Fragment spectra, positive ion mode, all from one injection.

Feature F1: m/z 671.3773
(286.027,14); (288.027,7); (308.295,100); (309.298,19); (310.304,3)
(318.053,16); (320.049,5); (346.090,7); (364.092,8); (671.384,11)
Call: Ion formula probably C38H56ClN2O6+. Estimated probability 0.57. Retention 14.0 min.
Peak formulas, by exact mass: m/z 288.027 C11H11ClNO6+; m/z 308.295 C20H38NO+; m/z 364.092 C18H19ClNO5+; m/z 671.384 C38H56ClN2O6+ (precursor)
Structure candidates for C38H55ClN2O6 [M+H]+, most likely first: 0.21 CCCCCCCCC=CCCCCCCCC(=O)NCCOCc1nc(C)c(C(=O)OC)c(-c2ccccc2Cl)c1C(=O)OCC (in silico); 0.79 something else

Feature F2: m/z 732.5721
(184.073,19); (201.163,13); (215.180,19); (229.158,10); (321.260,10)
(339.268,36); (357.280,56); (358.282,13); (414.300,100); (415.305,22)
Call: Ion C44H78NO7+, likely [M+H]+ of C44H77NO7; structure open. A better scan would help confirm this. Estimated probability 0.81. Retention 14.1 min.
Peak formulas, by exact mass: m/z 184.073 C9H12O4+•; m/z 201.163 C15H21+; m/z 229.158 C16H21O+; m/z 339.268 C24H35O+; m/z 414.300 C26H40NO3+
Structure candidates for C44H77NO7 [M+H]+, most likely first: 0.13 CCCCCCC(O)CCCCCCCCCCC(=O)OC1CCC2(C)C(CCC3C2CC(O)C2(C)C(C(C)CCC(=O)NCC(=O)O)CCC32)C1 (in silico); 0.87 something else

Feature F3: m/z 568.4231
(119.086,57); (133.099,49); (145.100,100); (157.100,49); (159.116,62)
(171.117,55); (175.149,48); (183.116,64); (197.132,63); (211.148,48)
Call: Ion formula probably C40H55O2+. What was isolated is the M+1 isotope of that ion. Estimated probability 0.82. Retention 14.4 min.

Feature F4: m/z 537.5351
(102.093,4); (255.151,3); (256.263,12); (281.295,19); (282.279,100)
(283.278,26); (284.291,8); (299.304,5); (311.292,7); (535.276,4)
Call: [M+H]+ of C34H68N2O2; a weak lead is N-[2-(hexadecanoylamino)ethyl]hexadecanamide, CCCCCCCCCCCCCCCC(=O)NCCNC(=O)CCCCCCCCCCCCCCC or something close to it. A better scan would help confirm this. Estimated probability 0.69. Retention 14.4 min.
Peak formulas, by exact mass: m/z 256.263 C16H34NO+; m/z 281.295 C18H37N2+; m/z 282.279 C18H36NO+; m/z 299.304 C18H39N2O+
Structure candidates for C34H68N2O2 [M+H]+, most likely first: 0.69 N-[2-(hexadecanoylamino)ethyl]hexadecanamide, CCCCCCCCCCCCCCCC(=O)NCCNC(=O)CCCCCCCCCCCCCCC; 0.31 something else

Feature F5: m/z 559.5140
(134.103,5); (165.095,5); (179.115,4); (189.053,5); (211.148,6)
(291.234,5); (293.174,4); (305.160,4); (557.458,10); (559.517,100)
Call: Ion formula probably C34H68N2NaO2+. This ion alone may not settle the call. Retention 14.5 min.

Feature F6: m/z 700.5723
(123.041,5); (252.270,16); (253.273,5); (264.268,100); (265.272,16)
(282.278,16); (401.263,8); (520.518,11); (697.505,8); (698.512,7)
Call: Ion C40H78NO8+, likely [M+H]+ of C40H77NO8; structure open. A better scan would help confirm this. Estimated probability 0.83. Retention 14.5 min.
Peak formulas, by exact mass: m/z 264.268 C18H34N+; m/z 282.278 C18H36NO+

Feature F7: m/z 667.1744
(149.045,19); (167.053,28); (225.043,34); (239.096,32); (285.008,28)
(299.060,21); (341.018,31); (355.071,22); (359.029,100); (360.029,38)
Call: Reads as siloxane background ion. Estimated probability 0.95. Retention 14.7 min.

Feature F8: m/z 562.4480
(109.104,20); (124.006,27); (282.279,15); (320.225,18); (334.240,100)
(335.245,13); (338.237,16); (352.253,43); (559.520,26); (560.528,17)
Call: Ion C31H64NO5S+, likely [M+H]+ of C31H63NO5S; structure open. A better scan would help confirm this. Estimated probability 0.88. Retention 14.8 min.
Peak formulas, by exact mass: m/z 124.006 C2H6NO3S+; m/z 282.279 C18H36NO+; m/z 320.225 C16H34NO3S+; m/z 334.240 C17H36NO3S+; m/z 338.237 C16H36NO4S+
Structure candidates for C31H63NO5S [M+H]+, most likely first: 0.25 3-hydroxy-2-(tetradecanoylamino)heptadecane-1-sulfonic acid, CCCCCCCCCCCCCCC(O)C(CS(=O)(=O)O)NC(=O)CCCCCCCCCCCCC; 0.75 something else

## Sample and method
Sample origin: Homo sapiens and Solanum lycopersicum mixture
Mass spectrometer: maXis
Material: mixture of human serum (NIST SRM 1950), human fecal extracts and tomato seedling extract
Serum percent: 0
Extract: 70/30 methanol/water, SPE Oasis HLB
Data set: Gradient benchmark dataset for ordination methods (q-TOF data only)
